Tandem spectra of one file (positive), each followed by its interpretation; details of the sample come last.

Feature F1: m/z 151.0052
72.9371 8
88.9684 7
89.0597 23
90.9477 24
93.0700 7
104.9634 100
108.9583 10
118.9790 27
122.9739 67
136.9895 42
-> Likely inorganic or metal-containing ion. Estimated probability 0.80. Eluted at 11.3 min.

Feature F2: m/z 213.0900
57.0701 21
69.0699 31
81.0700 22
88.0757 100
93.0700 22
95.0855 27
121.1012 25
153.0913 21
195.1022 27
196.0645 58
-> Precursor loses NH3 to 196.0645. Fragments with one fitting formula: 121.1012 C9H13+, 95.0855 C7H11+, 93.0700 C7H9+, 88.0757 C4H10NO+, 81.0700 C6H9+, 69.0699 C5H9+, 57.0701 C4H9+. Eluted at 11.3 min.

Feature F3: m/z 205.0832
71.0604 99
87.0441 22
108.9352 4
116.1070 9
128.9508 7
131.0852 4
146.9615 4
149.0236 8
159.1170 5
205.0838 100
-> Ion formula C10H14NaO3+; adduct and structure open. This ion alone may not settle the call. Eluted at 11.4 min.

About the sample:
MS platform: Q Exactive HF
Study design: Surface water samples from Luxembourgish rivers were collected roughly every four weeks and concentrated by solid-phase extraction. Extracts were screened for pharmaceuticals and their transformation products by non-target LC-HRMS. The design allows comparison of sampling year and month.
Sample metadata: extract: solid-phase extraction (HLB disk), acetonitrile/water 10:90; method: LC-HRMS Q Exactive HF, positive mode; setting: river, Luxembourg monitoring; material: river surface water
Title: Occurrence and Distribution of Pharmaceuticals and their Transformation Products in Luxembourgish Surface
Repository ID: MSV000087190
